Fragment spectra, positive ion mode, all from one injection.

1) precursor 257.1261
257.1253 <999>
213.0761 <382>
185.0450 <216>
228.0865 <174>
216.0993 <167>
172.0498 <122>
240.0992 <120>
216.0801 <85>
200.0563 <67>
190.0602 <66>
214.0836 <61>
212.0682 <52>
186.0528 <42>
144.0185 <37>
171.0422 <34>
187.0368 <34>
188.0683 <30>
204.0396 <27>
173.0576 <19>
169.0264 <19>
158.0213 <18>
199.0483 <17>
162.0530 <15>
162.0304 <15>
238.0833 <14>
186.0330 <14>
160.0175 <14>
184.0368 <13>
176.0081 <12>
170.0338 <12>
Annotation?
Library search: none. Candidate ion formulas, none certain: C7H21N4O4S+ (58% of fragment height). Precursor loses NH3 to 240.0992, C2H7N to 212.0682. RT 0.2 min.

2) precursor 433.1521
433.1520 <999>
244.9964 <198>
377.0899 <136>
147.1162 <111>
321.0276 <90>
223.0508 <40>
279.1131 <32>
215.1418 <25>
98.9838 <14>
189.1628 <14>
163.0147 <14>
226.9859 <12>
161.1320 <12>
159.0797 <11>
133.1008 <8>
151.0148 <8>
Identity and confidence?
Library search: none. Candidate ion formulas, none certain: C19H31O7P2+ (100% of fragment height). Precursor loses C4H8 to 377.0899. Low-mass fragments fit 161.1320 C12H17+, 147.1162 C11H15+. RT 2.9 min.

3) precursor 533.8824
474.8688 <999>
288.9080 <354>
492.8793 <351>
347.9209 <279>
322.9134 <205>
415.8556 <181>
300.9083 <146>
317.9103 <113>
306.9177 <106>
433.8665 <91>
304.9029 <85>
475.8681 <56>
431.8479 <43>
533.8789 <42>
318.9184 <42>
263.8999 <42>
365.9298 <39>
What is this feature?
Reads as inorganic or metal-containing ion. RT 0.7 min.

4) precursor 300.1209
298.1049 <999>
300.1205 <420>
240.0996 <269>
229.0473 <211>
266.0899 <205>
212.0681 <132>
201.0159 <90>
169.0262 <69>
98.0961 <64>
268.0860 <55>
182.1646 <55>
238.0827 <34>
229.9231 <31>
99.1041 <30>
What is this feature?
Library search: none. Candidate ion formulas, none certain: C17H18NO4+ (48% of fragment height). The first would be C17H17NO4 as [M+H]+. Under C17H18NO4+: fragments: 240.0996 C15H14NO2+, 229.0473 C13H9O4+, 98.0961 C6H12N+. Precursor loses C2H4O2 to 240.0996. RT 1.2 min.

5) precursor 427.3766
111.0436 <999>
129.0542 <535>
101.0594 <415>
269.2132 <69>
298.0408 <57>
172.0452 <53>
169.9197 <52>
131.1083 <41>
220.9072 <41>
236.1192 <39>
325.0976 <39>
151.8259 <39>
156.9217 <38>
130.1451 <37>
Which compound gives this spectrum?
Likely formula C26H50O4 ([M+H]+, ion C26H51O4+). Class: Fatty Acyls. RT 0.9 min.
Structure candidates for C26H50O4 [M+H]+, most likely first: bis(8-methylnonyl) hexanedioate, CC(C)CCCCCCCOC(=O)CCCCC(=O)OCCCCCCCC(C)C: 0.21 | didecyl hexanedioate, CCCCCCCCCCOC(=O)CCCCC(=O)OCCCCCCCCCC: 0.08 | bis(5-methyl-2-propan-2-ylhexyl) hexanedioate, CC(C)CCC(COC(=O)CCCCC(=O)OCC(CCC(C)C)C(C)C)C(C)C: 0.03 | not listed: 0.68
Assigned peaks: m/z 129.0542 C6H9O3+ | m/z 111.0436 C6H7O2+ | m/z 101.0594 C5H9O2+

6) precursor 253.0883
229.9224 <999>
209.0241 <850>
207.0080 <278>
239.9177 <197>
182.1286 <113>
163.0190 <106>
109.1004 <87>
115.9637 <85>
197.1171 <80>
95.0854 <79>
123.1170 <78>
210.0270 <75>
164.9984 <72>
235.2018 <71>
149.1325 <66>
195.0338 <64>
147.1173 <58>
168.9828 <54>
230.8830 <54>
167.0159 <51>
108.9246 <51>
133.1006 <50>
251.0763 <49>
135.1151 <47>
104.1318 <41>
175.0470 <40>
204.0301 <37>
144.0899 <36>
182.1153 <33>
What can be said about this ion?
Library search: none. No confident formula. Low-mass fragments fit 149.1325 C11H17+, 133.1006 C10H13+, 123.1170 C9H15+, 109.1004 C8H13+, 95.0854 C7H11+. RT 1.3 min.

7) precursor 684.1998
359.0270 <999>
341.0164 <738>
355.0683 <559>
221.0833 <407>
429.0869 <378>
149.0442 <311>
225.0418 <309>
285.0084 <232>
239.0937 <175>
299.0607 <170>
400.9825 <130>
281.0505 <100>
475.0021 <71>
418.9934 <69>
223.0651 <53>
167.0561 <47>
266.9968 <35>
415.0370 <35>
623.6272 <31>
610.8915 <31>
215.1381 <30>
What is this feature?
Reads as siloxane background ion. RT 1.9 min.

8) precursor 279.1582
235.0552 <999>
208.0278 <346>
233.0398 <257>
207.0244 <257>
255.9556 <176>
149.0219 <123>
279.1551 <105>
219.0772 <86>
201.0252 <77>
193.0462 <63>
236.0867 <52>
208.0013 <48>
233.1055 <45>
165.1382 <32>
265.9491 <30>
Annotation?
Tentative composition C16H23O4+. A better scan would help confirm this. RT 0.8 min.

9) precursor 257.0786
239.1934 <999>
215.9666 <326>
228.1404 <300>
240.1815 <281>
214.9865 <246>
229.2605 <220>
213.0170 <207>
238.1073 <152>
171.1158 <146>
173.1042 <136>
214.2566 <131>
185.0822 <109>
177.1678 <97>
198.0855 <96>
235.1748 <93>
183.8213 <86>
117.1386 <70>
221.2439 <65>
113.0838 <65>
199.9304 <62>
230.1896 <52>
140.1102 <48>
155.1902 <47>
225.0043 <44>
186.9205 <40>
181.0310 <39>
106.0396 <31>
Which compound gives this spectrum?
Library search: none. No confident formula. Low-mass fragments fit 117.1386 C6H17N2+. RT 1.3 min.

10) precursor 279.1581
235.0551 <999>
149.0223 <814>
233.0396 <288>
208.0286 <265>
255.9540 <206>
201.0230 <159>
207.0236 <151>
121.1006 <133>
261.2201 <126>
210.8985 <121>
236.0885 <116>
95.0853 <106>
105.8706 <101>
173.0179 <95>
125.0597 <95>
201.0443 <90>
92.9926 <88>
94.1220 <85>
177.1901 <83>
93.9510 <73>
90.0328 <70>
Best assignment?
Tentative composition C16H23O4+. A better scan would help confirm this. RT 1.9 min.

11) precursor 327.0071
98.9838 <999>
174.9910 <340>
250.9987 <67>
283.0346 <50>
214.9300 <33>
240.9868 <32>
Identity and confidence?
Tentative composition C9H19Cl3O4P+. RT 1.4 min.
Structure candidates for C9H18Cl3O4P [M+H]+, most likely first: Tris(2-chloropropyl) phosphate, CC(Cl)COP(=O)(OCC(C)Cl)OCC(C)Cl: 0.19 | Tris(1-chloro-2-propyl)phosphate, CC(CCl)OP(=O)(OC(C)CCl)OC(C)CCl: 0.17 | bis(1-chloropropan-2-yl) 2-chloropropyl phosphate, CC(Cl)COP(=O)(OC(C)CCl)OC(C)CCl: 0.06 | 1-chloropropan-2-yl bis(2-chloropropyl) phosphate, CC(Cl)COP(=O)(OCC(C)Cl)OC(C)CCl: 0.04 | Tris(3-chloropropyl) phosphate, O=P(OCCCCl)(OCCCCl)OCCCCl: 0.04 | not listed: 0.50

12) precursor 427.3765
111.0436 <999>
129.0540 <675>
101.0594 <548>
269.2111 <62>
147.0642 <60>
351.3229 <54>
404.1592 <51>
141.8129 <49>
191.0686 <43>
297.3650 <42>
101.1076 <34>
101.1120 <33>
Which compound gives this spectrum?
Likely formula C26H50O4 ([M+H]+, ion C26H51O4+). Class: Fatty Acyls. RT 1.9 min.
Structure candidates for C26H50O4 [M+H]+, most likely first: bis(8-methylnonyl) hexanedioate, CC(C)CCCCCCCOC(=O)CCCCC(=O)OCCCCCCCC(C)C: 0.21 | didecyl hexanedioate, CCCCCCCCCCOC(=O)CCCCC(=O)OCCCCCCCCCC: 0.08 | bis(5-methyl-2-propan-2-ylhexyl) hexanedioate, CC(C)CCC(COC(=O)CCCCC(=O)OCC(CCC(C)C)C(C)C)C(C)C: 0.03 | not listed: 0.68
Assigned peaks: m/z 351.3229 C23H43O2+ (C3H8O2 lost) | m/z 269.2111 C16H29O3+ | m/z 147.0642 C6H11O4+ | m/z 129.0540 C6H9O3+ | m/z 111.0436 C6H7O2+ | m/z 101.0594 C5H9O2+

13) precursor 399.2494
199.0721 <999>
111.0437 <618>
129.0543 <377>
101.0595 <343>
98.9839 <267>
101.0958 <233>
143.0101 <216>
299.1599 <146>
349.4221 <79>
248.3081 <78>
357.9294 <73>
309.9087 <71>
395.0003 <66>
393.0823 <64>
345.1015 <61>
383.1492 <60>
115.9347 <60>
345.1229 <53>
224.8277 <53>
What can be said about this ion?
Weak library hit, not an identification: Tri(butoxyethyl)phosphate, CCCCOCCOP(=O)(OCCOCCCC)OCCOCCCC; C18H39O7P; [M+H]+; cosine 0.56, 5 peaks. Candidate ion formulas, none certain: C18H40O7P+ (63% of fragment height). Low-mass fragments fit 129.0543 C6H9O3+, 101.0958 C6H13O+, 101.0595 C5H9O2+. RT 2.1 min.

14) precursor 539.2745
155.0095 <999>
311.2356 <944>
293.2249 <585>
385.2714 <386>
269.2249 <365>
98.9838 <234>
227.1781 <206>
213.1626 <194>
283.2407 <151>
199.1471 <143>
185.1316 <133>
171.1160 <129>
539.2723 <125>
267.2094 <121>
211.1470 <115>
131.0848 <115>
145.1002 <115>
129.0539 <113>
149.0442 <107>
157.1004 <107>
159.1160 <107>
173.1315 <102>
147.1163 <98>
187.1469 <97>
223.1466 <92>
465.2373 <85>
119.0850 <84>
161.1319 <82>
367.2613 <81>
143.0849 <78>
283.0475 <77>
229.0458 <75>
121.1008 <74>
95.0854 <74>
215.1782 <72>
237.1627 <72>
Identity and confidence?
Tentative composition C28H44O8P+. This ion alone may not settle the call. RT 2.9 min.
Assigned peaks: m/z 539.2723 precursor | m/z 465.2373 C25H38O6P+ (C3H6O2 lost) | m/z 311.2356 C22H31O+ | m/z 293.2249 C22H29+ | m/z 283.2407 C21H31+ | m/z 269.2249 C20H29+ | m/z 267.2094 C20H27+ | m/z 237.1627 C18H21+ | m/z 229.0458 C6H14O7P+ | m/z 227.1781 C17H23+ | m/z 223.1466 C17H19+ | m/z 215.1782 C16H23+ | m/z 213.1626 C16H21+ | m/z 211.1470 C16H19+ | m/z 199.1471 C15H19+ | m/z 187.1469 C14H19+ | m/z 185.1316 C14H17+ | m/z 173.1315 C13H17+ | m/z 171.1160 C13H15+ | m/z 161.1319 C12H17+ | m/z 159.1160 C12H15+ | m/z 157.1004 C12H13+ | m/z 155.0095 C3H8O5P+ | m/z 149.0442 C5H9O5+ | m/z 147.1163 C11H15+ | m/z 145.1002 C11H13+ | m/z 143.0849 C11H11+ | m/z 131.0848 C10H11+ | m/z 129.0539 C6H9O3+ | m/z 121.1008 C9H13+ | m/z 119.0850 C9H11+ | m/z 98.9838 H4O4P+ | m/z 95.0854 C7H11+

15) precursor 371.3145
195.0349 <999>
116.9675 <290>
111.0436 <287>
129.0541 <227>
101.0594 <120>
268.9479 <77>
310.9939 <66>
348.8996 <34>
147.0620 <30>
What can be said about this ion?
Ion formula C22H43O4+; adduct and structure open. Much of the strong signal is not assigned to this ion. RT 1.3 min.

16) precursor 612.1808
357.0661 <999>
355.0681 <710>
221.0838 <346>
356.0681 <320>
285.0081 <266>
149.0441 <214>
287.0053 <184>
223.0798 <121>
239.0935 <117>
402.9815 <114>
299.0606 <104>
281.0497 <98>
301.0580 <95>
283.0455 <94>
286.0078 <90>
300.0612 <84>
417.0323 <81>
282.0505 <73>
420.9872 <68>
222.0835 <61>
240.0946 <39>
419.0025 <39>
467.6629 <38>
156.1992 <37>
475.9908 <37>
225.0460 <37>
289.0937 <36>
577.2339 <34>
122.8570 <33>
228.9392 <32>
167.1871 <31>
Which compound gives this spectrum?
Reads as siloxane background ion. A better scan would help confirm this. RT 0.9 min.

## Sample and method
Source: Mus musculus
Mass spectrometer: LTQ Orbitrap Velos Pro
Sample metadata: time: 2 days; method: lipidomics LC-MS/MS positive mode, LTQ Orbitrap Velos Pro; material: lung
Title: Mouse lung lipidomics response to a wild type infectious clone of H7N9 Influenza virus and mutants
